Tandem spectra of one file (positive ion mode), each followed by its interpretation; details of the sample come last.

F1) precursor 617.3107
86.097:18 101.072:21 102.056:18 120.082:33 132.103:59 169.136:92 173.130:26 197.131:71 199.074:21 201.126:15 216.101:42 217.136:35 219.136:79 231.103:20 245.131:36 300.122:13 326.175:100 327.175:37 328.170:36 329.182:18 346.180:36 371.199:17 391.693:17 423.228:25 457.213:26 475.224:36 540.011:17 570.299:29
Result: Small ions: 132.103 C6H14NO2+, 102.056 C4H8NO2+, 101.072 C4H9N2O+, 86.097 C5H12N+. It comes off at 3.5 min.

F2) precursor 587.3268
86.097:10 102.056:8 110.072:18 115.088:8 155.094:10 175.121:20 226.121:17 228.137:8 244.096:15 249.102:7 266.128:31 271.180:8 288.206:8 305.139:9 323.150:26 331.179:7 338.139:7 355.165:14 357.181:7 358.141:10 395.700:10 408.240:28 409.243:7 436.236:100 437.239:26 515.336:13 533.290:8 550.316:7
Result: Small ions: 115.088 C5H11N2O+, 102.056 C4H8NO2+, 86.097 C5H12N+. It comes off at 3.5 min.

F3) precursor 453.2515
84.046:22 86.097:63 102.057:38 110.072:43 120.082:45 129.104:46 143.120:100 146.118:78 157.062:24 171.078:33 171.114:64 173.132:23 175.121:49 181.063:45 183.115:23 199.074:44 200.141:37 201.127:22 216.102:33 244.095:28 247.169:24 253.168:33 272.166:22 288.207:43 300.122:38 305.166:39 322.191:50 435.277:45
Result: Small ions: 86.097 C5H12N+. It comes off at 3.6 min.

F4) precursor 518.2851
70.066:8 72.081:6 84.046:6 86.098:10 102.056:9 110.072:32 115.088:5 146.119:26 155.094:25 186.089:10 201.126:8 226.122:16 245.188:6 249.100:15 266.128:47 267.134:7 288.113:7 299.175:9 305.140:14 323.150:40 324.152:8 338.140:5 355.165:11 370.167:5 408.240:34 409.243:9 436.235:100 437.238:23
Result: Small ions: 146.119 C7H16NO2+, 115.088 C5H11N2O+, 102.056 C4H8NO2+, 86.098 C5H12N+, 84.046 C4H6NO+, 72.081 C4H10N+, 70.066 C4H8N+. It comes off at 3.6 min.

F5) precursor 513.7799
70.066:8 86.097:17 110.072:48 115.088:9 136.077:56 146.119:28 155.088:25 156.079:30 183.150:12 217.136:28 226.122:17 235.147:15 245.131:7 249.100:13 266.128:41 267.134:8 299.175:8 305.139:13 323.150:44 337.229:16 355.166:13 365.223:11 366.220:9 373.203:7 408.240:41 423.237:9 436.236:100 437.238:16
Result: Small ions: 146.119 C7H16NO2+, 115.088 C5H11N2O+, 86.097 C5H12N+, 70.066 C4H8N+. It comes off at 3.6 min.

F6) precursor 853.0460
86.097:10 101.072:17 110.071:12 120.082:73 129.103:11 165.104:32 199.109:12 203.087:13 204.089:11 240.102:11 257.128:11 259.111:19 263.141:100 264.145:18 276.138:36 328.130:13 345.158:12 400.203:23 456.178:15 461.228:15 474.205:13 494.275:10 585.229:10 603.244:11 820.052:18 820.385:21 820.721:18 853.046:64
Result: Small ions: 101.072 C4H9N2O+, 86.097 C5H12N+. It comes off at 3.6 min.

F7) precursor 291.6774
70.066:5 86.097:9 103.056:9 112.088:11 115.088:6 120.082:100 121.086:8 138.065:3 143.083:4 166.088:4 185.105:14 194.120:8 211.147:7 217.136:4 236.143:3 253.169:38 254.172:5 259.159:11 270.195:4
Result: Small ions: 86.097 C5H12N+. It comes off at 3.6 min.

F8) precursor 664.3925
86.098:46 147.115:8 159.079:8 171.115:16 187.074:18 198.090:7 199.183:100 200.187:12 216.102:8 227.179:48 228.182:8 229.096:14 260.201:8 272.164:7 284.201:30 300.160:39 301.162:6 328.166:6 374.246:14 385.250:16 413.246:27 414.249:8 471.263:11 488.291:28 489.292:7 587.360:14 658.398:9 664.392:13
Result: Small ions: 86.098 C5H12N+. It comes off at 3.6 min.

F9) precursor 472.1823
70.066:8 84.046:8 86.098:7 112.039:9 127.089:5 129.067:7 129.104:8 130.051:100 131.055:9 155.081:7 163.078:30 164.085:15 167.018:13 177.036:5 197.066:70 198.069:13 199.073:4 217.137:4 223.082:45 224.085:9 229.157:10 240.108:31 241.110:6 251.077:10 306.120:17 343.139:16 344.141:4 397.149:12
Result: Precursor loses C2H5NO2 to 397.149, C5H7NO3 to 343.139. Small ions: 112.039 C5H6NO2+, 86.098 C5H12N+, 70.066 C4H8N+. It comes off at 3.6 min.

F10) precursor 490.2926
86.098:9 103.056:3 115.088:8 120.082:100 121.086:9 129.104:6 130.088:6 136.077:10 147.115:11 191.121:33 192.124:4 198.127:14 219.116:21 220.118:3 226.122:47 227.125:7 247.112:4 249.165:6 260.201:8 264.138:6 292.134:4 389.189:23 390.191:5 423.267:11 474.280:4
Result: Small ions: 130.088 C6H12NO2+, 86.098 C5H12N+. It comes off at 3.6 min.

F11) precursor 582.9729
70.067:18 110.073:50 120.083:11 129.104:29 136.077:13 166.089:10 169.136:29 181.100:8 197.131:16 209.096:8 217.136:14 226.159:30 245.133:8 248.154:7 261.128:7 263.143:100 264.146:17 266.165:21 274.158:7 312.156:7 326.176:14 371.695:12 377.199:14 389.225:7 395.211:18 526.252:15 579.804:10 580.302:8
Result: Small ions: 70.067 C4H8N+. It comes off at 3.6 min.

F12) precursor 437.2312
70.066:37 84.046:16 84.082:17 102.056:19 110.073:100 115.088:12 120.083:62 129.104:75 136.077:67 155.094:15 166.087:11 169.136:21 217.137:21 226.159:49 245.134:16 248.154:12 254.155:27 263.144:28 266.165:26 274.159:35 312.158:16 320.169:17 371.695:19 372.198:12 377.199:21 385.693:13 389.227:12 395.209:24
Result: Precursor loses CH4S to 389.227. Small ions: 115.088 C5H11N2O+, 102.056 C4H8NO2+, 84.046 C4H6NO+, 70.066 C4H8N+. It comes off at 3.6 min.

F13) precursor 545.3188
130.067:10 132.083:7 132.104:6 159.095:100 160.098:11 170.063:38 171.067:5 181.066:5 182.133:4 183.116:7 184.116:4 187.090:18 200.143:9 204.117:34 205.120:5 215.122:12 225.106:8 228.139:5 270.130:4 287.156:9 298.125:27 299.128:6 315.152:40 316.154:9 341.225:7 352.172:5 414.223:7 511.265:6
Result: Candidate ion formulas, none certain: C29H45N4O4S+, score 0.20. It comes off at 3.7 min.

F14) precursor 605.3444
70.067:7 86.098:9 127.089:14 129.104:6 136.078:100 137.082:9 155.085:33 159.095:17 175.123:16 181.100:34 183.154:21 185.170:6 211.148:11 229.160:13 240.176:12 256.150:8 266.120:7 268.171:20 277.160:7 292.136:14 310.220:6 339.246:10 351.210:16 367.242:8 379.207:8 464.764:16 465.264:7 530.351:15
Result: Small ions: 86.098 C5H12N+, 70.067 C4H8N+. It comes off at 3.7 min.

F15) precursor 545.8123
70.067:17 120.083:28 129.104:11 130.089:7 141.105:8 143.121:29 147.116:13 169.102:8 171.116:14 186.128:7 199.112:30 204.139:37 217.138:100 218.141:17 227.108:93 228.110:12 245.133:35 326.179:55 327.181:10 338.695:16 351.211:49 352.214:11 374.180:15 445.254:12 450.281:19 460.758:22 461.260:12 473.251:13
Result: Small ions: 169.102 C13H13+, 70.067 C4H8N+. It comes off at 3.7 min.

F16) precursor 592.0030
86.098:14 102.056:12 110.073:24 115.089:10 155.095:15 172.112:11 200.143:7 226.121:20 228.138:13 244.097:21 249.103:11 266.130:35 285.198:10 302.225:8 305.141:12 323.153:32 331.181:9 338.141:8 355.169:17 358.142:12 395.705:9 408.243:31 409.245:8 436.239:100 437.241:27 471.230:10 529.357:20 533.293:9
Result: Small ions: 102.056 C4H8NO2+. It comes off at 3.7 min.

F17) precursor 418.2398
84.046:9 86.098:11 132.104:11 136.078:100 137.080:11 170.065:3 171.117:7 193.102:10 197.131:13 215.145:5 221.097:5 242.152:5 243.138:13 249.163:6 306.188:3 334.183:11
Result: Small ions: 171.117 C13H15+, 86.098 C5H12N+. It comes off at 3.7 min.

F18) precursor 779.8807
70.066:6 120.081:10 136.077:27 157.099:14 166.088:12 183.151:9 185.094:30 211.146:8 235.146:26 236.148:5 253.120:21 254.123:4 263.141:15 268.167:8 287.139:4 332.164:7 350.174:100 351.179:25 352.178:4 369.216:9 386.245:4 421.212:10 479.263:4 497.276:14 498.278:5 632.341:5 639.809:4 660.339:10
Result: Small ions: 70.066 C4H8N+. It comes off at 3.8 min.

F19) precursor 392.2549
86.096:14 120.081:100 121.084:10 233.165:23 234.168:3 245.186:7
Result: [M+H]+ of C21H33N3O4; a weak lead is Phe-Leu-Leu, CC(C)CC(NC(=O)C(CC(C)C)NC(=O)C(N)Cc1ccccc1)C(=O)O or something close to it. Class: Polypeptides. It comes off at 3.8 min.
Fragment ions: 245.186 C12H25N2O3+; 233.165 C14H21N2O+; 86.096 C5H12N+
Chance of each structure for C21H33N3O4 [M+H]+: 0.34 Phe-Leu-Leu, CC(C)CC(NC(=O)C(CC(C)C)NC(=O)C(N)Cc1ccccc1)C(=O)O; 0.14 Phe-Leu-Ile, CCC(C)C(NC(=O)C(CC(C)C)NC(=O)C(N)Cc1ccccc1)C(=O)O; 0.08 Phe-Ile-Leu, CCC(C)C(NC(=O)C(N)Cc1ccccc1)C(=O)NC(CC(C)C)C(=O)O; 0.05 Phe-Ile-Ile, CCC(C)C(NC(=O)C(NC(=O)C(N)Cc1ccccc1)C(C)CC)C(=O)O; 0.39 other

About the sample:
Sample origin: Mus musculus
MS platform: impact
Preparation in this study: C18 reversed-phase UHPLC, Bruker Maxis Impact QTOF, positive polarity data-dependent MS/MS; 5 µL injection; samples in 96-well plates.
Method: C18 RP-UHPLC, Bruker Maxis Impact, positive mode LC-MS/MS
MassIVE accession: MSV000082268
